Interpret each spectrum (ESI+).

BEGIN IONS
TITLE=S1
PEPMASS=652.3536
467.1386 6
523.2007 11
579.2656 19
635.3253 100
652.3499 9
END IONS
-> Tentative composition C34H56NO7P2+. Retention time: 231 s.

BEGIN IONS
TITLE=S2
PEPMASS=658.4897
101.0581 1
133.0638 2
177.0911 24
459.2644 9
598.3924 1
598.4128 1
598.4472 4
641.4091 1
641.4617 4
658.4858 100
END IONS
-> Neutral losses: NH3 to 641.4617. Retention time: 231 s.

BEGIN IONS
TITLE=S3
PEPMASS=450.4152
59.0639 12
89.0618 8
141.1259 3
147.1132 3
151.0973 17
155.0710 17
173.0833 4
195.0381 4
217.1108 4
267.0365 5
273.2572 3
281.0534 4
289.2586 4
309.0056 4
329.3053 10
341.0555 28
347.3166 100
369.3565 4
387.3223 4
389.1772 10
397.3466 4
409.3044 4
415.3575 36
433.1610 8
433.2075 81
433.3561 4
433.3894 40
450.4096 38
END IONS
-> Likely formula C25H52O5 ([M+NH4]+, ion C25H56NO5+). Retention time: 234 s.

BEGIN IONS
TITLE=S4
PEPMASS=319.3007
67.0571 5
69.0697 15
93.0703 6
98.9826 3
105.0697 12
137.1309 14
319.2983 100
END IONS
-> Tentative composition C22H39O+. Another ion of the same compound would help confirm this. Retention time: 237 s.

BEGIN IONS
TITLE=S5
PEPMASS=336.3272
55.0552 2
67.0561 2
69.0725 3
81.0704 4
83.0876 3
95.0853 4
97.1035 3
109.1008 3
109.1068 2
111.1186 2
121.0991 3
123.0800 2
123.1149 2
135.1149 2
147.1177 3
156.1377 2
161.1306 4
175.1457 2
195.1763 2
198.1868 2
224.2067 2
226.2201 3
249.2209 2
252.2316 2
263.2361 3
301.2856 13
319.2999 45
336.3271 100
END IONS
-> Tentative composition C22H42NO+. Retention time: 237 s.

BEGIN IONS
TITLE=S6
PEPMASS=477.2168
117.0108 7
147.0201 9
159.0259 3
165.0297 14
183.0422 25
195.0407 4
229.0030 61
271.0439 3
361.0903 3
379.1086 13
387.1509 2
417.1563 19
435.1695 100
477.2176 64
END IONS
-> Tentative composition C22H39O7P2+. Retention time: 243 s.

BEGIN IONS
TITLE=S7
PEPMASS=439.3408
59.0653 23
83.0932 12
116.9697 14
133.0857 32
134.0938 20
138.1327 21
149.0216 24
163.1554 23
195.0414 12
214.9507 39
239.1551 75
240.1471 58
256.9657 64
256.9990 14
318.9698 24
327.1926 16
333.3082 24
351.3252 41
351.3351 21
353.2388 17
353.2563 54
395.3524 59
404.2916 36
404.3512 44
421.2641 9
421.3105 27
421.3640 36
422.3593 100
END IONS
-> Neutral losses: CO2 to 395.3524. Small ions: 163.1554 C6H19N4O+. Retention time: 246 s.

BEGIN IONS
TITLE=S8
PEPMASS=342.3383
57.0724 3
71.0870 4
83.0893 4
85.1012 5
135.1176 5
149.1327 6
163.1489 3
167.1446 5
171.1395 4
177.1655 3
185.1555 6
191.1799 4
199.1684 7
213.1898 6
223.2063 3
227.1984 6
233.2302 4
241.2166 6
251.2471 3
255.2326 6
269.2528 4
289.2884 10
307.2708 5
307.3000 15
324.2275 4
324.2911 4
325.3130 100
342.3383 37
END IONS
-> Tentative composition C21H44NO2+. Retention time: 248 s.

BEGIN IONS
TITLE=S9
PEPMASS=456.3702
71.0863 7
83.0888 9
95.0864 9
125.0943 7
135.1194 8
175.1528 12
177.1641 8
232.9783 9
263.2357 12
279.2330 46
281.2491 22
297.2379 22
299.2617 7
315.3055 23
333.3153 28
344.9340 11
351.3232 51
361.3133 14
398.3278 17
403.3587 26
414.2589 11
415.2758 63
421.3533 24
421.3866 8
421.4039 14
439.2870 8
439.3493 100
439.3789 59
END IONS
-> Tentative composition C26H50NO5+. This scan alone may not settle the call. Retention time: 249 s.

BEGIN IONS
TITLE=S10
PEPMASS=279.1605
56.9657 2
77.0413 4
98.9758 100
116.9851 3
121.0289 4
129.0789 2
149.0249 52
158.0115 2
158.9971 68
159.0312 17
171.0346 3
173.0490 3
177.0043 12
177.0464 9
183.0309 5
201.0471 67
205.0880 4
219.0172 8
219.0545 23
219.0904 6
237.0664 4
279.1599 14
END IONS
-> Tentative composition C16H23O4+. May be an in-source fragment. Some main peaks are unassigned, so the spectrum may be mixed. Retention time: 250 s.

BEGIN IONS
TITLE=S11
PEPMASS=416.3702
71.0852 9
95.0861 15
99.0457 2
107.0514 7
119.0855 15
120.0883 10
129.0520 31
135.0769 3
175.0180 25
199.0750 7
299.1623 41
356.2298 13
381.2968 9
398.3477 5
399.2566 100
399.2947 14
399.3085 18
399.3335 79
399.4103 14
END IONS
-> Small ions: 119.0855 C9H11+, 95.0861 C7H11+, 71.0852 C5H11+. Retention time: 260 s.

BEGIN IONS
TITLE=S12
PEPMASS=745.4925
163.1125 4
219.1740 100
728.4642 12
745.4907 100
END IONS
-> [M+NH4]+ of C44H61N3O6; best candidate, uncertain: CC(C)(C)c1cc(Cn2c(=O)n(Cc3cc(C(C)(C)C)c(O)c(C(C)(C)C)c3)c(=O)n(Cc3cc(C(C)(C)C)c(O)c(C(C)(C)C)c3)c2=O)ccc1O. Retention time: 261 s.
Chance of each structure for C44H61N3O6 [M+NH4]+: 0.67 CC(C)(C)c1cc(Cn2c(=O)n(Cc3cc(C(C)(C)C)c(O)c(C(C)(C)C)c3)c(=O)n(Cc3cc(C(C)(C)C)c(O)c(C(C)(C)C)c3)c2=O)ccc1O; 0.33 not listed

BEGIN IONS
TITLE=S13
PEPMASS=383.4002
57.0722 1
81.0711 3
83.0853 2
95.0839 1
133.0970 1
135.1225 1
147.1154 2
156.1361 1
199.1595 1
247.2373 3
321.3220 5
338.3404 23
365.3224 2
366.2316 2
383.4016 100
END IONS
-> Tentative composition C24H51N2O+. Retention time: 276 s.
Chance of each structure for C24H50N2O [M+H]+: 0.28 N-[3-(dimethylamino)propyl]nonadecanamide, CCCCCCCCCCCCCCCCCCC(=O)NCCCN(C)C; 0.06 N-[2-(dimethylamino)ethyl]icosanamide, CCCCCCCCCCCCCCCCCCCC(=O)NCCN(C)C; 0.66 not listed

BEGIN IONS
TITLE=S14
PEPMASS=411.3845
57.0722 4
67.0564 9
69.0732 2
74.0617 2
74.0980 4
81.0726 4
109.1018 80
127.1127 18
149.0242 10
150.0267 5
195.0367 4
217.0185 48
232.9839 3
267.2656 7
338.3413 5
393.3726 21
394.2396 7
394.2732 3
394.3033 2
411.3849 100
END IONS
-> Tentative composition C26H51O3+. Retention time: 279 s.

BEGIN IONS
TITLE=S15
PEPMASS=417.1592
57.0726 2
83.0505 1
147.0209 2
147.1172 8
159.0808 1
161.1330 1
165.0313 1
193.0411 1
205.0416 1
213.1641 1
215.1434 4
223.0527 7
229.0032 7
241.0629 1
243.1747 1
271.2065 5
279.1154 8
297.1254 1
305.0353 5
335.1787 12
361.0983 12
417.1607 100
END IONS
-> Likely CC(C)(C)c1ccc(OP2OCC3(COP(O)OC3)CO2)c(C(C)(C)C)c1 (C19H30O6P2, [M+H]+). Retention time: 281 s.
Chance of each structure for C19H30O6P2 [M+H]+: 0.79 CC(C)(C)c1ccc(OP2OCC3(COP(O)OC3)CO2)c(C(C)(C)C)c1; 0.21 not listed

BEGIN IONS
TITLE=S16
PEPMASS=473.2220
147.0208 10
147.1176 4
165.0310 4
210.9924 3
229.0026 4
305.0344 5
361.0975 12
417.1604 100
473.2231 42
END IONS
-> Formula candidates: C23H39O6P2+ (100% of fragment height). Neutral losses: C4H8 to 417.1604. Retention time: 283 s.

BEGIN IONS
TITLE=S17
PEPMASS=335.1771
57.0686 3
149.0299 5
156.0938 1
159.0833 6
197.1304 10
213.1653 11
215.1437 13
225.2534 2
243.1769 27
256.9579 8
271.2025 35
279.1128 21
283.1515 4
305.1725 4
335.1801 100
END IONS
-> Tentative composition C19H28O3P+. May be an in-source fragment. Retention time: 283 s.

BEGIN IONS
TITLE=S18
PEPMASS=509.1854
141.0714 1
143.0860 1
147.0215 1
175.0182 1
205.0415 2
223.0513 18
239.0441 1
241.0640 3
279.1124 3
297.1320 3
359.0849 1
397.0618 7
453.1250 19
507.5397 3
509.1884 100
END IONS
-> Likely metal adduct ion. Retention time: 288 s.

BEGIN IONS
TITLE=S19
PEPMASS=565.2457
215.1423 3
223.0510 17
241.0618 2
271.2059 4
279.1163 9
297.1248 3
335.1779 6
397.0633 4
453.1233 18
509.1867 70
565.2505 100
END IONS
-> Tentative composition C29H43O7P2+. Retention time: 288 s.

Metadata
Organism or sample type: Homo sapiens
Study design: Serum from breast cancer patients was profiled by untargeted metabolomics and lipidomics before and after 3 months of aromatase inhibitor therapy. Half of the patients stopped treatment within 6 months because of arthralgia; the other half stayed on therapy for at least 24 months without significant arthralgia. The aim is to find the effects of therapy and profile changes linked to symptoms.
This injection: time: baseline; clinical group: no significant arthralgia, stayed on therapy; method: positive mode; treatment: before aromatase inhibitor therapy; material: serum
Title: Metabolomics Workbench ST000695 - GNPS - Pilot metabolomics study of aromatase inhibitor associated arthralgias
